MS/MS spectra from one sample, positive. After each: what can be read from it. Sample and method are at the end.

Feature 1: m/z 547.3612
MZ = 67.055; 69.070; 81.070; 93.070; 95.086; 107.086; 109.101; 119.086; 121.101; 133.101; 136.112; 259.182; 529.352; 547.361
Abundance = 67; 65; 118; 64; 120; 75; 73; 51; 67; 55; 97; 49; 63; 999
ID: Mass differences fit H2O to 529.352. Low-mass fragments fit 136.112 C9H14N+, 133.101 C10H13+, 119.086 C9H11+, 109.101 C8H13+, 107.086 C8H11+, 95.086 C7H11+, 93.070 C7H9+, 81.070 C6H9+, 69.070 C5H9+, 67.055 C5H7+. Tentative formulas, best first: C27H51N2O9+ 0.13. RT 5.0 min.

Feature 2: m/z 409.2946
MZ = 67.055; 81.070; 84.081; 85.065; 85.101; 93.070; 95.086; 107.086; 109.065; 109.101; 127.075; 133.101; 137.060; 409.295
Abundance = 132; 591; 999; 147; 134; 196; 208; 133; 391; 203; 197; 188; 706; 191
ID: Low-mass fragments fit 133.101 C10H13+, 109.101 C8H13+, 107.086 C8H11+, 95.086 C7H11+, 93.070 C7H9+, 85.101 C6H13+, 84.081 C5H10N+, 81.070 C6H9+, 67.055 C5H7+. RT 5.0 min.

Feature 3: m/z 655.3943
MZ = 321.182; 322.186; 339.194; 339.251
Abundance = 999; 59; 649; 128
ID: Tentative composition C40H56NaO6+. Estimated probability 0.75. RT 5.0 min.

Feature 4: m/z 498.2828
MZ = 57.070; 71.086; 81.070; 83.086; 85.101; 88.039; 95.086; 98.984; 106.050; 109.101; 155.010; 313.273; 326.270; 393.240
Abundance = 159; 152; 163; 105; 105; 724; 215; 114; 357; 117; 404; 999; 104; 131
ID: Tentatively the lipid LPS 16:0 (C22H44NO9P, [M+H]+). Estimated probability 0.60. RT 5.1 min.
Assigned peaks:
- m/z 393.240 C19H38O6P+
- m/z 326.270 C19H36NO3+
- m/z 313.273 C19H37O3+
- m/z 155.010 C3H8O5P+
- m/z 109.101 C8H13+
- m/z 106.050 C3H8NO3+
- m/z 98.984 H4O4P+
- m/z 95.086 C7H11+
- m/z 88.039 C3H6NO2+
- m/z 85.101 C6H13+
- m/z 83.086 C6H11+
- m/z 81.070 C6H9+
- m/z 71.086 C5H11+
- m/z 57.070 C4H9+

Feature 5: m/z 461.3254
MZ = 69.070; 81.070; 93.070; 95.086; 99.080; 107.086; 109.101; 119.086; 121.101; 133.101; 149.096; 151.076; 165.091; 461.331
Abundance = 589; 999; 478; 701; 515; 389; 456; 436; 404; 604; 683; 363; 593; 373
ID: The ion is C28H45O5+. A better scan would help confirm this. Estimated probability 0.95. RT 5.1 min.
Assigned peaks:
- m/z 461.331 C28H45O5+ (precursor)
- m/z 165.091 C10H13O2+
- m/z 151.076 C9H11O2+
- m/z 149.096 C10H13O+
- m/z 133.101 C10H13+
- m/z 119.086 C9H11+
- m/z 109.101 C8H13+
- m/z 107.086 C8H11+
- m/z 99.080 C6H11O+
- m/z 95.086 C7H11+
- m/z 93.070 C7H9+
- m/z 81.070 C6H9+
- m/z 69.070 C5H9+

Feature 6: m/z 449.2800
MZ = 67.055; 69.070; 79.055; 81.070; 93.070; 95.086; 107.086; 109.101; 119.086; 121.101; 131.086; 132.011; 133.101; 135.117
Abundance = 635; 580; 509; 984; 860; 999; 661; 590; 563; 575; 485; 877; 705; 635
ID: Low-mass fragments fit 135.117 C10H15+, 133.101 C10H13+, 131.086 C10H11+, 119.086 C9H11+, 109.101 C8H13+, 107.086 C8H11+, 95.086 C7H11+, 93.070 C7H9+, 81.070 C6H9+, 79.055 C6H7+, 69.070 C5H9+, 67.055 C5H7+. RT 5.1 min.

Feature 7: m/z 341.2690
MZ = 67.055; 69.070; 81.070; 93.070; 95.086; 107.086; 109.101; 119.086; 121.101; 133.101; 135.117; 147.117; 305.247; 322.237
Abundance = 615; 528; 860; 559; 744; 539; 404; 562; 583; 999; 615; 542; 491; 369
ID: Ion C20H37O4+, likely [M+H]+ of C20H36O4; structure open. Estimated probability 0.76. RT 5.1 min.
Assigned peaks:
- m/z 305.247 C20H33O2+ (loss of 2 H2O)
- m/z 147.117 C11H15+
- m/z 135.117 C10H15+
- m/z 133.101 C10H13+
- m/z 119.086 C9H11+
- m/z 109.101 C8H13+
- m/z 107.086 C8H11+
- m/z 95.086 C7H11+
- m/z 93.070 C7H9+
- m/z 81.070 C6H9+
- m/z 69.070 C5H9+
- m/z 67.055 C5H7+

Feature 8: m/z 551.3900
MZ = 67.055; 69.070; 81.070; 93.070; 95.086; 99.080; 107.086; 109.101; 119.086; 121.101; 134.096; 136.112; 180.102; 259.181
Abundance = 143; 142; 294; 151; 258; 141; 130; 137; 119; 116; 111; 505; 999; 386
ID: Low-mass fragments fit 136.112 C9H14N+, 134.096 C9H12N+, 119.086 C9H11+, 109.101 C8H13+, 107.086 C8H11+, 95.086 C7H11+, 93.070 C7H9+, 81.070 C6H9+, 69.070 C5H9+, 67.055 C5H7+. Tentative formulas, best first: C27H55N2O9+ 0.10. RT 5.1 min.

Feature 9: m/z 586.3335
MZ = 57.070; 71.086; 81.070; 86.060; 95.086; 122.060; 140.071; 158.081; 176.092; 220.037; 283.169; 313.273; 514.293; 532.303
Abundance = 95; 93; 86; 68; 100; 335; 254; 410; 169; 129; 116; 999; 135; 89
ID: Ion C26H53NO11P+, likely [M+H]+ of C26H52NO11P; structure open. Estimated probability 0.71. RT 5.1 min.
Assigned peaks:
- m/z 532.303 C26H47NO8P+ (loss of 3 H2O)
- m/z 514.293 C26H45NO7P+ (loss of H8O4)
- m/z 313.273 C19H37O3+
- m/z 220.037 C7H11NO5P+
- m/z 176.092 C7H14NO4+
- m/z 158.081 C7H12NO3+
- m/z 140.071 C7H10NO2+
- m/z 122.060 C7H8NO+
- m/z 95.086 C7H11+
- m/z 86.060 C4H8NO+
- m/z 81.070 C6H9+
- m/z 71.086 C5H11+
- m/z 57.070 C4H9+

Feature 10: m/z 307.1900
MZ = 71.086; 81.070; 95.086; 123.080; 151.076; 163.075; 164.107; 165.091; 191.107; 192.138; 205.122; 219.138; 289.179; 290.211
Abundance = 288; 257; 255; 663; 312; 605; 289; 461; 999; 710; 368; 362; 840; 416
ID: The ion is C18H27O4+. A better scan would help confirm this. Estimated probability 0.98. RT 5.1 min.
Assigned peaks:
- m/z 289.179 C18H25O3+ (loss of H2O)
- m/z 219.138 C14H19O2+ (loss of C4H8O2)
- m/z 205.122 C13H17O2+
- m/z 191.107 C12H15O2+
- m/z 165.091 C10H13O2+
- m/z 163.075 C10H11O2+
- m/z 151.076 C9H11O2+
- m/z 123.080 C8H11O+
- m/z 95.086 C7H11+
- m/z 81.070 C6H9+
- m/z 71.086 C5H11+

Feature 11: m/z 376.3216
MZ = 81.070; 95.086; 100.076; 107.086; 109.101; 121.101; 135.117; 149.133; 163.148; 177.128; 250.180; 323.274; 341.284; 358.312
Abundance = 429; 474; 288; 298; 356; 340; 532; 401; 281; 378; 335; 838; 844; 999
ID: [M+H]+ of C24H41NO2; a weak lead is CC(CCC(N)=O)C1CCC2C3CCC4CC(O)CCC4(C)C3CCC12C or something close to it. Estimated probability 0.52. RT 5.1 min.
Candidates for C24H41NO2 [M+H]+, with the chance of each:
- CC(CCC(N)=O)C1CCC2C3CCC4CC(O)CCC4(C)C3CCC12C: 0.36
- CC(CCC(N)=O)C1CCC2C3C(O)CC4CCCCC4(C)C3CCC12C: 0.13
- something else: 0.51
Assigned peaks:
- m/z 358.312 C24H40NO+ (loss of H2O)
- m/z 341.284 C24H37O+ (loss of H2O + NH3)
- m/z 323.274 C24H35+ (loss of 2 H2O + NH3)
- m/z 250.180 C15H24NO2+
- m/z 177.128 C12H17O+
- m/z 163.148 C12H19+
- m/z 149.133 C11H17+
- m/z 135.117 C10H15+
- m/z 109.101 C8H13+
- m/z 107.086 C8H11+
- m/z 100.076 C5H10NO+
- m/z 95.086 C7H11+
- m/z 81.070 C6H9+

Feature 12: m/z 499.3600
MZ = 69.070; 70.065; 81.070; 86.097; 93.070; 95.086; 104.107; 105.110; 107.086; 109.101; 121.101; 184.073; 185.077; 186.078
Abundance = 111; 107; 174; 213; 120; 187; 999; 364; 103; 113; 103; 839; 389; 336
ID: Low-mass fragments fit 109.101 C8H13+, 107.086 C8H11+, 104.107 C5H14NO+, 95.086 C7H11+, 93.070 C7H9+, 86.097 C5H12N+, 81.070 C6H9+, 70.065 C4H8N+, 69.070 C5H9+. RT 5.1 min.

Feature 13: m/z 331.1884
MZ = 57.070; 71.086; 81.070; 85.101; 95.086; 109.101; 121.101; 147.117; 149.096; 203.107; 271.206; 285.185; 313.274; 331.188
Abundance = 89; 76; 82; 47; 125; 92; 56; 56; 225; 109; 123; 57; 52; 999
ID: The ion is C20H27O4+. A better scan would help confirm this. Estimated probability 0.95. RT 5.1 min.
Assigned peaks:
- m/z 331.188 C20H27O4+ (precursor)
- m/z 285.185 C19H25O2+ (loss of CH2O2)
- m/z 203.107 C13H15O2+
- m/z 149.096 C10H13O+
- m/z 147.117 C11H15+
- m/z 109.101 C8H13+
- m/z 95.086 C7H11+
- m/z 85.101 C6H13+
- m/z 81.070 C6H9+
- m/z 71.086 C5H11+
- m/z 57.070 C4H9+

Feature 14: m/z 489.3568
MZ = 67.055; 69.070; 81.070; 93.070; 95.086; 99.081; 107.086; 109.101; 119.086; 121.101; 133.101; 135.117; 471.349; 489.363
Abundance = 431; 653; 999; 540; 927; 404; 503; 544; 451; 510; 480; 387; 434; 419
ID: Mass differences fit H2O to 471.349. Low-mass fragments fit 135.117 C10H15+, 133.101 C10H13+, 119.086 C9H11+, 109.101 C8H13+, 107.086 C8H11+, 95.086 C7H11+, 93.070 C7H9+, 81.070 C6H9+, 69.070 C5H9+, 67.055 C5H7+. RT 5.1 min.

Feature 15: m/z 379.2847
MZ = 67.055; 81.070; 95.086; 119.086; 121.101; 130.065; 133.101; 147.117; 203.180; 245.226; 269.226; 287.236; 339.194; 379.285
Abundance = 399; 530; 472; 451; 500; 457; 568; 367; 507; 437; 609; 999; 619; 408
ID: Ion C23H39O4+, likely [M+H]+ of C23H38O4; structure open. Estimated probability 0.94. RT 5.2 min.
Assigned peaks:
- m/z 379.285 C23H39O4+ (precursor)
- m/z 287.236 C20H31O+ (loss of C3H8O3)
- m/z 269.226 C20H29+
- m/z 245.226 C18H29+
- m/z 203.180 C15H23+
- m/z 147.117 C11H15+
- m/z 133.101 C10H13+
- m/z 119.086 C9H11+
- m/z 95.086 C7H11+
- m/z 81.070 C6H9+
- m/z 67.055 C5H7+

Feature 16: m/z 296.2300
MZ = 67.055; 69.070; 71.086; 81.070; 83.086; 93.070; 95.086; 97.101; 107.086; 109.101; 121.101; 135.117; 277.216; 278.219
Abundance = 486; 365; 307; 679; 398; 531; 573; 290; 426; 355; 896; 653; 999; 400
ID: The ion is C18H31O3+. The selected precursor is its M+1 isotope peak. Estimated probability 0.94. RT 5.2 min.

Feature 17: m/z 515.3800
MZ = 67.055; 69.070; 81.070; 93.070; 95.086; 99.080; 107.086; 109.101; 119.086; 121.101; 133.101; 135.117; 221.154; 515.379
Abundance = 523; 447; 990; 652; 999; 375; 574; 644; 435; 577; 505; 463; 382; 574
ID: Low-mass fragments fit 135.117 C10H15+, 133.101 C10H13+, 119.086 C9H11+, 109.101 C8H13+, 107.086 C8H11+, 95.086 C7H11+, 93.070 C7H9+, 81.070 C6H9+, 69.070 C5H9+, 67.055 C5H7+. Tentative formulas, best first: C26H51N4O6+ 0.35; C31H51N2O4+ 0.10. RT 5.2 min.

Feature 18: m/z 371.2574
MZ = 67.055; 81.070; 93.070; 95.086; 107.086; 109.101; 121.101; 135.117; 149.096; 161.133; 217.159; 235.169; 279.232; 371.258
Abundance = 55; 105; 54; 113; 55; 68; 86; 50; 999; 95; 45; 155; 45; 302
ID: Likely 3-oxochola-4,6-dien-24-oate, CC(CCC(=O)O)C1CCC2C3C=CC4=CC(=O)CCC4(C)C3CCC12C (C24H34O3, [M+H]+). Estimated probability 0.85. RT 5.2 min.
Candidates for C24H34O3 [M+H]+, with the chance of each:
- 3-oxochola-4,6-dien-24-oate, CC(CCC(=O)O)C1CCC2C3C=CC4=CC(=O)CCC4(C)C3CCC12C: 0.85
- something else: 0.15
Assigned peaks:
- m/z 371.258 C24H35O3+ (precursor)
- m/z 279.232 C18H31O2+ (loss of C6H4O)
- m/z 235.169 C15H23O2+
- m/z 217.159 C15H21O+
- m/z 161.133 C12H17+
- m/z 149.096 C10H13O+
- m/z 135.117 C10H15+
- m/z 109.101 C8H13+
- m/z 107.086 C8H11+
- m/z 95.086 C7H11+
- m/z 93.070 C7H9+
- m/z 81.070 C6H9+
- m/z 67.055 C5H7+

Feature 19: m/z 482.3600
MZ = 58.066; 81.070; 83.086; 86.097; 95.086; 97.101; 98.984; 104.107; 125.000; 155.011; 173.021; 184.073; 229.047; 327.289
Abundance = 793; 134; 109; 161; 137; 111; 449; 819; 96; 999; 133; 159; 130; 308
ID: Tentatively the lipid LPC O-16:0 (C24H52NO6P, [M+H]+). A better scan would help confirm this. Estimated probability 0.56. RT 5.2 min.
Assigned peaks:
- m/z 327.289 C20H39O3+
- m/z 184.073 C5H15NO4P+
- m/z 173.021 C3H10O6P+
- m/z 155.011 C3H8O5P+
- m/z 125.000 C2H6O4P+
- m/z 104.107 C5H14NO+
- m/z 98.984 H4O4P+
- m/z 97.101 C7H13+
- m/z 95.086 C7H11+
- m/z 86.097 C5H12N+
- m/z 83.086 C6H11+
- m/z 81.070 C6H9+
- m/z 58.066 C3H8N+

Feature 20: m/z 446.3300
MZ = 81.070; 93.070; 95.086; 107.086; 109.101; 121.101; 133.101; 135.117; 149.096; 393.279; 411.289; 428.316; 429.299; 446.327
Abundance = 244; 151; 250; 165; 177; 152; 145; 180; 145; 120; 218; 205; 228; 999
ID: Tentative composition C27H44NO4+. A better scan would help confirm this. Estimated probability 0.81. RT 5.2 min.
Assigned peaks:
- m/z 446.327 C27H44NO4+ (precursor)
- m/z 429.299 C27H41O4+ (loss of NH3)
- m/z 428.316 C27H42NO3+ (loss of H2O)
- m/z 411.289 C27H39O3+ (loss of H2O + NH3)
- m/z 393.279 C27H37O2+ (loss of 2 H2O + NH3)
- m/z 149.096 C10H13O+
- m/z 135.117 C10H15+
- m/z 133.101 C10H13+
- m/z 109.101 C8H13+
- m/z 107.086 C8H11+
- m/z 95.086 C7H11+
- m/z 93.070 C7H9+
- m/z 81.070 C6H9+

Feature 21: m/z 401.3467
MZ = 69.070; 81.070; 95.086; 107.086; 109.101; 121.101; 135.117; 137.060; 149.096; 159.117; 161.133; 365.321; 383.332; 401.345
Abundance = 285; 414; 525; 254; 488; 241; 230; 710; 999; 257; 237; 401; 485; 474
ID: Low-mass fragments fit 161.133 C12H17+, 159.117 C12H15+, 135.117 C10H15+, 109.101 C8H13+, 107.086 C8H11+, 95.086 C7H11+, 81.070 C6H9+, 69.070 C5H9+. Tentative formulas, best first: C24H49O2S+ 0.09. RT 5.2 min.

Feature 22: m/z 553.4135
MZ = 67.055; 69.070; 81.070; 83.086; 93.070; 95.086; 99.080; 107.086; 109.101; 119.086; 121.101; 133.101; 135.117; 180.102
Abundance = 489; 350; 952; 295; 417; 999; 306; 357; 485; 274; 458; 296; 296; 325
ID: Tentative composition C32H57O7+. Another ion of the same compound would help confirm this. Estimated probability 0.70. RT 5.3 min.
Assigned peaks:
- m/z 135.117 C10H15+
- m/z 133.101 C10H13+
- m/z 119.086 C9H11+
- m/z 109.101 C8H13+
- m/z 107.086 C8H11+
- m/z 99.080 C6H11O+
- m/z 95.086 C7H11+
- m/z 93.070 C7H9+
- m/z 83.086 C6H11+
- m/z 81.070 C6H9+
- m/z 69.070 C5H9+
- m/z 67.055 C5H7+

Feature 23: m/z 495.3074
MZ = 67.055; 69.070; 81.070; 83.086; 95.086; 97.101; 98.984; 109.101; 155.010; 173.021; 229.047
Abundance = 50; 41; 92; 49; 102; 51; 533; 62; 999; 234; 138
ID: Ion C24H48O8P+, likely [M+H]+ of C24H47O8P; structure open. Estimated probability 0.99. RT 5.3 min.
Assigned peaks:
- m/z 229.047 C6H14O7P+
- m/z 173.021 C3H10O6P+
- m/z 155.010 C3H8O5P+
- m/z 109.101 C8H13+
- m/z 98.984 H4O4P+
- m/z 97.101 C7H13+
- m/z 95.086 C7H11+
- m/z 83.086 C6H11+
- m/z 81.070 C6H9+
- m/z 69.070 C5H9+
- m/z 67.055 C5H7+

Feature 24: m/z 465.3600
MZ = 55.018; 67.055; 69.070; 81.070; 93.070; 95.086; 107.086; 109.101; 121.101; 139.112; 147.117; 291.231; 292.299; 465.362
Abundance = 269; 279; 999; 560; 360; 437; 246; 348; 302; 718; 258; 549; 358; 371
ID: Ion C28H49O5+, likely [M+H]+ of C28H48O5; structure open. Estimated probability 0.78. RT 5.3 min.
Assigned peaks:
- m/z 465.362 C28H49O5+ (precursor)
- m/z 291.231 C19H31O2+
- m/z 147.117 C11H15+
- m/z 139.112 C9H15O+
- m/z 109.101 C8H13+
- m/z 107.086 C8H11+
- m/z 95.086 C7H11+
- m/z 93.070 C7H9+
- m/z 81.070 C6H9+
- m/z 69.070 C5H9+
- m/z 67.055 C5H7+
- m/z 55.018 C3H3O+

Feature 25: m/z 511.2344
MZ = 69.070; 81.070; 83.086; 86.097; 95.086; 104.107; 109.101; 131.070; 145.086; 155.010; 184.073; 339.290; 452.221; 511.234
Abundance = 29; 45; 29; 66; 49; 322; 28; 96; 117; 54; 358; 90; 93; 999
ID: Low-mass fragments fit 109.101 C8H13+, 104.107 C5H14NO+, 95.086 C7H11+, 86.097 C5H12N+, 83.086 C6H11+, 81.070 C6H9+, 69.070 C5H9+. RT 5.3 min.

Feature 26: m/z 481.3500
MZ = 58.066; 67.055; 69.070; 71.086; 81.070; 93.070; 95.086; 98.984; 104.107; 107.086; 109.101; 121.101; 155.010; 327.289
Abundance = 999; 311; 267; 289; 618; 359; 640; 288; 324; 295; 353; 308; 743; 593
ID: Low-mass fragments fit 109.101 C8H13+, 107.086 C8H11+, 104.107 C5H14NO+, 95.086 C7H11+, 93.070 C7H9+, 81.070 C6H9+, 71.086 C5H11+, 69.070 C5H9+, 67.055 C5H7+, 58.066 C3H8N+. RT 5.3 min.

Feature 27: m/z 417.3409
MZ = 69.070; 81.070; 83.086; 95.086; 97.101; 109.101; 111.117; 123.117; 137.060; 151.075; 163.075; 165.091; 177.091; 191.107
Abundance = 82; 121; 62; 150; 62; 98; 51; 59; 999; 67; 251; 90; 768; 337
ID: Tentative composition C23H46NO5+. The selected precursor is its M+1 isotope peak. Estimated probability 0.68. RT 5.3 min.

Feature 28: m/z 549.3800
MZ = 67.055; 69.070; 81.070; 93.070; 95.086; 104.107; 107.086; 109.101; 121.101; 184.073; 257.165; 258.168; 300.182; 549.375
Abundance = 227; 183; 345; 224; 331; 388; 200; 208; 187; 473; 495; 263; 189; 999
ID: Low-mass fragments fit 109.101 C8H13+, 107.086 C8H11+, 104.107 C5H14NO+, 95.086 C7H11+, 93.070 C7H9+, 81.070 C6H9+, 69.070 C5H9+, 67.055 C5H7+. Tentative formulas, best first: C33H49N4O3+ 0.14. RT 5.3 min.

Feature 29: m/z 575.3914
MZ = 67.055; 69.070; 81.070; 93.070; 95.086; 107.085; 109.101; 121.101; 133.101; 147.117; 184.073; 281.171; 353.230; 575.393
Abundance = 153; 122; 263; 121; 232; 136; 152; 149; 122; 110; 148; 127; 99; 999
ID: Low-mass fragments fit 147.117 C11H15+, 133.101 C10H13+, 109.101 C8H13+, 107.085 C8H11+, 95.086 C7H11+, 93.070 C7H9+, 81.070 C6H9+, 69.070 C5H9+, 67.055 C5H7+. RT 5.3 min.

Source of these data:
Source: Homo sapiens
Mass spectrometer: Q Exactive
Preparation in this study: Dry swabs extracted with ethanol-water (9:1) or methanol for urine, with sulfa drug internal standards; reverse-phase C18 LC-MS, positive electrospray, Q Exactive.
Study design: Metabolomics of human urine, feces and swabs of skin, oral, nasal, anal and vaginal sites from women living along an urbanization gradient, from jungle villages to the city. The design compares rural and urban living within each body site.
Run details: extract: ethanol-water (9:1); material: feces; method: C18 positive ESI, Q Exactive; clinical group: healthy
Study: Amerindians UrbanizationGradient
Repository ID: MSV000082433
